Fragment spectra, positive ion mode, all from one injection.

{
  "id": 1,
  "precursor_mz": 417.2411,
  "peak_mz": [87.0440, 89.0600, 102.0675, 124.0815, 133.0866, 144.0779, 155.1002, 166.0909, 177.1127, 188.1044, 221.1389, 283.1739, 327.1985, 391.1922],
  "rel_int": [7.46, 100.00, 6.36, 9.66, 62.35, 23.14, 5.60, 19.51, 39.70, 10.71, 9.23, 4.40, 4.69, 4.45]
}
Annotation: Probably not a sample metabolite as such: magnesium adduct ion, MgC13H37N4O9+. Retention 155 s.

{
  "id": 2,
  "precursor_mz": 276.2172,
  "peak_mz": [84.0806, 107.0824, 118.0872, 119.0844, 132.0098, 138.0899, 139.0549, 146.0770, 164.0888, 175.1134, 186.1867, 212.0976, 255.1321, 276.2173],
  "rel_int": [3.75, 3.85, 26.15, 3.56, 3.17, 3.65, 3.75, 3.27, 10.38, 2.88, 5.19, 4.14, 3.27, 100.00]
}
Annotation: Tentative composition C14H30NO4+. Retention 155 s.

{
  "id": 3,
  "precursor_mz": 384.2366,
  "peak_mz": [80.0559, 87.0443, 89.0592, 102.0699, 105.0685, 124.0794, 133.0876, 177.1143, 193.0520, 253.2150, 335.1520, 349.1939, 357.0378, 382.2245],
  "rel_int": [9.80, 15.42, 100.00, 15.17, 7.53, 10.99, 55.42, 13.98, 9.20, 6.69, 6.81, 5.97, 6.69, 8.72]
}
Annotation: Tentative composition C20H34NO6+. A better scan would help confirm this. Retention 155 s.
Fragment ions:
- 87.0443: C4H7O2+
- 89.0592: C4H9O2+
- 133.0876: C9H11N+•
- 177.1143: C11H15NO+•
- 253.2150: C16H29O2+ (C4H5NO4 lost)

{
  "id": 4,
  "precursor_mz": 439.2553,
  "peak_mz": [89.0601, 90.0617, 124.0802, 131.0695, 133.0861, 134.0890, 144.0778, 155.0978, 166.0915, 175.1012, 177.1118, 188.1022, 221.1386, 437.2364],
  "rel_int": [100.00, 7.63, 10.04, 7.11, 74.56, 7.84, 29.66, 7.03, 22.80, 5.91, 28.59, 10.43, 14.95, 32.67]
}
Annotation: Low-mass fragments fit 133.0861 C6H13O3+, 89.0601 C4H9O2+. No formula scored well. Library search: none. Retention 156 s.

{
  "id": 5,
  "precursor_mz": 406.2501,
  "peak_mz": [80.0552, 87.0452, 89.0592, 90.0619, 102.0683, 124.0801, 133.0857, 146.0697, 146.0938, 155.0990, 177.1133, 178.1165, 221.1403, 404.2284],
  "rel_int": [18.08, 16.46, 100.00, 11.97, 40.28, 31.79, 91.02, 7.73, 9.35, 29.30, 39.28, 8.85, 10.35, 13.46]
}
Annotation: Low-mass fragments fit 89.0592 C4H9O2+. No formula scored well. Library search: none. Retention 156 s.

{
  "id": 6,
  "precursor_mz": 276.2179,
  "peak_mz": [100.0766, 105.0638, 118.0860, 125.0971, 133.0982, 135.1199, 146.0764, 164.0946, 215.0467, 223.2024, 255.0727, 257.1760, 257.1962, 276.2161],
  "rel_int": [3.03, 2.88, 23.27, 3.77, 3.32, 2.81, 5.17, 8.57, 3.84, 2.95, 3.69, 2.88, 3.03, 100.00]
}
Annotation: Tentative composition C14H30NO4+. Retention 157 s.

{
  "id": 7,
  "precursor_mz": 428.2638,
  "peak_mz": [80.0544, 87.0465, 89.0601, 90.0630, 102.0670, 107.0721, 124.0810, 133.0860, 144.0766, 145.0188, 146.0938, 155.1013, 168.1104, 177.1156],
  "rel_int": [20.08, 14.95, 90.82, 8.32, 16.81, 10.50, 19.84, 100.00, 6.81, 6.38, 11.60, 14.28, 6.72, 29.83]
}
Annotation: Tentative composition C22H38NO7+. A better scan would help confirm this. Retention 157 s.
Fragment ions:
- 89.0601: C4H9O2+
- 107.0721: C7H9N+•
- 133.0860: C6H13O3+
- 177.1156: C11H15NO+•

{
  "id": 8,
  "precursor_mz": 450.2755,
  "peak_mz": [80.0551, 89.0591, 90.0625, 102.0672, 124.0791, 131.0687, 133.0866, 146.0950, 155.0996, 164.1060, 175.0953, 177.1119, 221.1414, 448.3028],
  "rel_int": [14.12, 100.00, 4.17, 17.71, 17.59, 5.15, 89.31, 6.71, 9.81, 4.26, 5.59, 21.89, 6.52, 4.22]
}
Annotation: Low-mass fragments fit 133.0866 C6H13O3+, 89.0591 C4H9O2+. No formula scored well. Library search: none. Retention 158 s.

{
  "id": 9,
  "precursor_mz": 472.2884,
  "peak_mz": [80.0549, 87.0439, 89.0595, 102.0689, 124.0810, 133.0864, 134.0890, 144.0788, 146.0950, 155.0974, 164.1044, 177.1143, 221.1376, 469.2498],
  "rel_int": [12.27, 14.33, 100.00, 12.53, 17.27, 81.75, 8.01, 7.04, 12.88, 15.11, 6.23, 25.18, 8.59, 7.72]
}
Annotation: Low-mass fragments fit 133.0864 C6H13O3+, 89.0595 C4H9O2+, 87.0439 C4H7O2+. No formula scored well. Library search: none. Retention 158 s.

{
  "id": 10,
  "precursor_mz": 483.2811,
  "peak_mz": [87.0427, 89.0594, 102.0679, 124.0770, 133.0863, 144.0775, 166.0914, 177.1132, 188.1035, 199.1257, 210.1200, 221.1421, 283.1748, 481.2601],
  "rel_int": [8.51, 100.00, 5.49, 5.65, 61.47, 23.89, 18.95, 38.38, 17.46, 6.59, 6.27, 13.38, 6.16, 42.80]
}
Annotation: Low-mass fragments fit 133.0863 C6H13O3+, 89.0594 C4H9O2+. No formula scored well. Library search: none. Retention 158 s.

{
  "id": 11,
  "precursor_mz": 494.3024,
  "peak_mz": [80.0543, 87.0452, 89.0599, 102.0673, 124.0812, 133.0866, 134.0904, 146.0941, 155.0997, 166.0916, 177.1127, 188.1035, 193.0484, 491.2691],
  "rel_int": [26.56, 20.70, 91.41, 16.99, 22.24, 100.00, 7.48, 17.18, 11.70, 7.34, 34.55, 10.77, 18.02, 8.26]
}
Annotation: Low-mass fragments fit 133.0866 C6H13O3+, 89.0599 C4H9O2+. No formula scored well. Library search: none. Retention 160 s.

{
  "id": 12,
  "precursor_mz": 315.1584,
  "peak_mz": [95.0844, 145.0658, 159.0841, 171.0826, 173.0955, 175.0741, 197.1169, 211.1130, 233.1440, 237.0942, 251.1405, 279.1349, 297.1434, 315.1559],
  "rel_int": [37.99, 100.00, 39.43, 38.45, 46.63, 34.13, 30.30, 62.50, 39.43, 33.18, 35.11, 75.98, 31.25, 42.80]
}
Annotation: Ion formula C19H23O4+; adduct and structure open. A better scan would help confirm this. Retention 160 s.

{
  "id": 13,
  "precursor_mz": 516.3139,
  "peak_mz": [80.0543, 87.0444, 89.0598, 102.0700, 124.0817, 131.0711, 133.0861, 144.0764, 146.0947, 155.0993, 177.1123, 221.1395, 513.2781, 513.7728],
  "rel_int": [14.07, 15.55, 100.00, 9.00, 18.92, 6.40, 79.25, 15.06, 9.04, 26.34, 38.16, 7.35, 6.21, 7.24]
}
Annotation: Low-mass fragments fit 133.0861 C6H13O3+, 131.0711 C6H11O3+, 89.0598 C4H9O2+, 87.0444 C4H7O2+. No formula scored well. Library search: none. Retention 161 s.

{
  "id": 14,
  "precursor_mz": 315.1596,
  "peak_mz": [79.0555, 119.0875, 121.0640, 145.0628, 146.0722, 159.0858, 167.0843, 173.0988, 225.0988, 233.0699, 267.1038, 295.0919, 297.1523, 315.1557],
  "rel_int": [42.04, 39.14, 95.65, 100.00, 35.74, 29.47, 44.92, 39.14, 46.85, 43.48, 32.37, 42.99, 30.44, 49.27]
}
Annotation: C19H23O4+; most likely C19H22O4 as [M+H]+. No structure assigned. Much of the strong signal is not assigned to this ion. Retention 161 s.

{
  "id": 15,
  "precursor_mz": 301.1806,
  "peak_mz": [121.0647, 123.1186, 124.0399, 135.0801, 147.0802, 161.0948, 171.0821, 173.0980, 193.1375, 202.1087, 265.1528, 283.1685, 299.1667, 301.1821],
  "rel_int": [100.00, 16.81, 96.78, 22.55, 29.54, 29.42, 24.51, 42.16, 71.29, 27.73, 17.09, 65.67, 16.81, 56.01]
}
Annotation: Precursor loses H2O to 283.1685. No formula scored well. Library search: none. Retention 164 s.

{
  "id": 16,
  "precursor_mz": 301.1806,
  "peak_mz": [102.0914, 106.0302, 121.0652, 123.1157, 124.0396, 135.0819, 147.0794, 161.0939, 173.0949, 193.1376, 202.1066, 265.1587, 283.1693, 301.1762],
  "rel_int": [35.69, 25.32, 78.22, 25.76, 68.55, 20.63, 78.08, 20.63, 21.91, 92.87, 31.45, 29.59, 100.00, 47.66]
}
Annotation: Precursor loses H2O to 283.1693, 2 H2O to 265.1587. Low-mass fragments fit 121.0652 C8H9O+. No formula scored well. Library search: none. Retention 165 s.

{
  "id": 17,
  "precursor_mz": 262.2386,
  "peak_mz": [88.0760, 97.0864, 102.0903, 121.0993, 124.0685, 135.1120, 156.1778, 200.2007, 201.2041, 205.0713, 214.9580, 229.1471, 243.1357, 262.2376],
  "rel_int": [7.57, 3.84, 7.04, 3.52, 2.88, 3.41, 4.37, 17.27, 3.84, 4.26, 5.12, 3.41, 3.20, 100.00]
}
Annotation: Tentative composition C14H32NO3+. A better scan would help confirm this. Retention 167 s.

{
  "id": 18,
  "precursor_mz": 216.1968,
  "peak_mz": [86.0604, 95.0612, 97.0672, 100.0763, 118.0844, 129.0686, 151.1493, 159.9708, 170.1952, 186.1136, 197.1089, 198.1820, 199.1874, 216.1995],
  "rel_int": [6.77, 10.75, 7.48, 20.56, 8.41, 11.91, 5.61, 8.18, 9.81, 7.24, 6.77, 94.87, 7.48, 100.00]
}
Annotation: Low-mass fragments fit 100.0763 C5H10NO+, 86.0604 C4H8NO+. No formula scored well. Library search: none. Retention 167 s.

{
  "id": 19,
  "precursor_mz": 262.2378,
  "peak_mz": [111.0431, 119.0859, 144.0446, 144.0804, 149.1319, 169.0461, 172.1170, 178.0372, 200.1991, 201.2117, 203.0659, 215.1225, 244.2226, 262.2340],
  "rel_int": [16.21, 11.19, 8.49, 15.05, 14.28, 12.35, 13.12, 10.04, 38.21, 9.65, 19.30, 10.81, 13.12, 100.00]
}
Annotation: No formula scored well. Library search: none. Retention 168 s.

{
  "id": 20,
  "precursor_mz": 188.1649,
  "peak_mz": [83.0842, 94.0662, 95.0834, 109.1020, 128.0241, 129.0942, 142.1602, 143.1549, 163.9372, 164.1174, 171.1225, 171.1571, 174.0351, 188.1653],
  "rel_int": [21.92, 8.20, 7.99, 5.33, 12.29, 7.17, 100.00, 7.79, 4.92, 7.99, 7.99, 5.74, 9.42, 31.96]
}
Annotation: Ion formula C10H22NO2+; adduct and structure open. A better scan would help confirm this. Retention 169 s.

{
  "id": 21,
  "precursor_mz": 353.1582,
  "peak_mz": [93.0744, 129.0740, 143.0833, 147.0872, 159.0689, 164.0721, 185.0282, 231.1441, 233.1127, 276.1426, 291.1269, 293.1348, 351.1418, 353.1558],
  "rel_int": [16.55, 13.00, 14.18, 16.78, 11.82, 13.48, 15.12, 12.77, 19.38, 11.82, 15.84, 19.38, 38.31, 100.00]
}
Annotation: Tentative composition C16H26NaO7+. A better scan would help confirm this. Retention 170 s.

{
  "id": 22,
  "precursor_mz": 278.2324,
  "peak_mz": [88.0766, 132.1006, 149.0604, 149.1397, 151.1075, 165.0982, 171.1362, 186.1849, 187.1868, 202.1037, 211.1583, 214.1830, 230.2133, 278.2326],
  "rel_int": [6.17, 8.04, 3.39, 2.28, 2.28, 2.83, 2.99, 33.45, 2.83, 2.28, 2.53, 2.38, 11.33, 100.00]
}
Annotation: Ion formula C14H32NO4+; adduct and structure open. A better scan would help confirm this. Retention 170 s.
Possible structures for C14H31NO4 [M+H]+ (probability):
- 3-[2,3-dihydroxypropyl(octyl)amino]propane-1,2-diol, CCCCCCCCN(CC(O)CO)CC(O)CO, p=0.18
- CCCCCCCC[N+]([O-])(CCO)CCOCCO (in silico), p=0.12
- not listed, p=0.70
Fragment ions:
- 88.0766: C4H10NO+ (C10H22O3 lost)
- 186.1849: C11H24NO+ (C3H8O3 lost)
- 278.2326: C14H32NO4+ precursor

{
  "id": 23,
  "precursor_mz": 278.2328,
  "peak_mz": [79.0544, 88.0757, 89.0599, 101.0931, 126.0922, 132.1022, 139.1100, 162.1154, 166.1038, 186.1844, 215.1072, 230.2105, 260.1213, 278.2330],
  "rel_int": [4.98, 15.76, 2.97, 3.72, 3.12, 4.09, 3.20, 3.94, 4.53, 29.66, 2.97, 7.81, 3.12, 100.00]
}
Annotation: Tentative composition C14H32NO4+. Retention 172 s.
Fragment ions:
- 79.0544: C6H7+ (C8H25NO4 lost)
- 88.0757: C4H10NO+ (C10H22O3 lost)
- 126.0922: C7H12NO+ (C7H20O3 lost)
- 132.1022: C6H14NO2+ (C8H18O2 lost)
- 186.1844: C11H24NO+ (C3H8O3 lost)
- 230.2105: C13H28NO2+ (CH4O2 lost)
- 278.2330: C14H32NO4+ precursor

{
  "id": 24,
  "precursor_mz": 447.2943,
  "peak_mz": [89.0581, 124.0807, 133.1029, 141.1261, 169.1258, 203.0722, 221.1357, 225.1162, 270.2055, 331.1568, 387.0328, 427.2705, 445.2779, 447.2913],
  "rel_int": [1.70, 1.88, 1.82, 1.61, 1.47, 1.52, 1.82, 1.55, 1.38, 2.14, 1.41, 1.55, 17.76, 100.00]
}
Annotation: Tentative composition C21H44NaO8+. Another ion of the same compound would help confirm this. Retention 172 s.

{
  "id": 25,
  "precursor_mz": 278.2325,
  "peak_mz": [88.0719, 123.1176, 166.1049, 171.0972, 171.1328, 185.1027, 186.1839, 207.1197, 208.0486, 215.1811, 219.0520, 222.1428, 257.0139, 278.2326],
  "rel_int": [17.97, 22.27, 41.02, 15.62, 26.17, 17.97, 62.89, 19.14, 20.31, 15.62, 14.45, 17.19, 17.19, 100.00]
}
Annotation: Ion formula C14H32NO4+; adduct and structure open. A better scan would help confirm this. Much of the strong signal is not assigned to this ion. Retention 173 s.

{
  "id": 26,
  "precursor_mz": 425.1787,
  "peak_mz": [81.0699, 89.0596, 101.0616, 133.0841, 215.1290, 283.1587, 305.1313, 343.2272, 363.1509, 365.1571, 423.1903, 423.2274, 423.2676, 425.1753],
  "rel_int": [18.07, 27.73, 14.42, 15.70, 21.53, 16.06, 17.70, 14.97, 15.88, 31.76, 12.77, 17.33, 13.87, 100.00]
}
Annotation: Tentative composition C19H30NaO9+. A better scan would help confirm this. Retention 174 s.

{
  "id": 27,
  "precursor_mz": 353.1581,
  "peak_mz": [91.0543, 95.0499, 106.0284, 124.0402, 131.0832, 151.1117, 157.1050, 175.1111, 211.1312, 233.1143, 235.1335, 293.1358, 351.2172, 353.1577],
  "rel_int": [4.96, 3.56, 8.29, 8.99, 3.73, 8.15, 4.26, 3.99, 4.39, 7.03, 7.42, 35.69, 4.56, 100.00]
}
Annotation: Ion formula C16H26NaO7+; adduct and structure open. A better scan would help confirm this. Retention 176 s.
Fragment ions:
- 91.0543: C7H7+
- 95.0499: C6H7O+
- 151.1117: C10H15O+
- 175.1111: C12H15O+ (C4H11NaO6 lost)
- 211.1312: C10H20NaO3+ (C6H6O4 lost)
- 233.1143: C12H18NaO3+ (C4H8O4 lost)
- 235.1335: C14H19O3+ (C2H7NaO4 lost)
- 293.1358: C14H22NaO5+ (C2H4O2 lost)
- 353.1577: C16H26NaO7+ precursor

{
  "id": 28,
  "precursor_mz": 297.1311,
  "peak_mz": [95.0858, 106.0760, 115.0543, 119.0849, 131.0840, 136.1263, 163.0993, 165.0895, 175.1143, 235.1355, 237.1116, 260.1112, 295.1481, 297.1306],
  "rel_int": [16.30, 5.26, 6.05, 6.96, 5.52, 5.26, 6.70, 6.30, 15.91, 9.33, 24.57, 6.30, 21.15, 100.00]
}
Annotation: Tentative composition C13H22NaO6+. Retention 178 s.

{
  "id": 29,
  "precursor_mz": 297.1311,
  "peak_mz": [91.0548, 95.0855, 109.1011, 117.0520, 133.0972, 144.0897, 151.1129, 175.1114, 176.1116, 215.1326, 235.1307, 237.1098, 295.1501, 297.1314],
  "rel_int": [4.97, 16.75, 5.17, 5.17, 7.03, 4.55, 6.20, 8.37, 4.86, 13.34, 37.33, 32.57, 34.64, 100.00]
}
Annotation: Tentative composition C13H22NaO6+. Retention 179 s.
Possible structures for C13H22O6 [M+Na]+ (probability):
- 4,7-diacetyloxyheptyl acetate, CC(=O)OCCCC(CCCOC(C)=O)OC(C)=O, p=0.13
- [5-acetyloxy-3-(2-acetyloxyethyl)pentyl] acetate, CC(=O)OCCC(CCOC(C)=O)CCOC(C)=O, p=0.04
- CC(=O)OCCCCC(OC(C)=O)C(C)OC(C)=O (in silico), p=0.04
- not listed, p=0.79
Fragment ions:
- 91.0548: C7H7+
- 95.0855: C7H11+
- 109.1011: C8H13+ (C5H9NaO6 lost)
- 175.1114: C12H15O+ (CH7NaO5 lost)
- 235.1307: C12H20NaO3+ (CH2O3 lost)
- 237.1098: C11H18NaO4+ (C2H4O2 lost)
- 297.1314: C13H22NaO6+ precursor

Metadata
Organism or sample type: Homo sapiens
Instrument: maXis
Preparation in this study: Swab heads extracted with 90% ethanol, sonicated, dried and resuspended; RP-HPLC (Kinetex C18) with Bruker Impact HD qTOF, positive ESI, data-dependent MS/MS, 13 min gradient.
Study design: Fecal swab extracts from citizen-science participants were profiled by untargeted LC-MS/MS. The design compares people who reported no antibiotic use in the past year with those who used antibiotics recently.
Method: RP C18 LC-MS/MS positive, maXis qTOF
Extract: 90% ethanol
Material: feces (swab extract)
Data set: AMG 500 antibiotics 09222016
Tags: Fecal, American Gut, antibiotic
Accession: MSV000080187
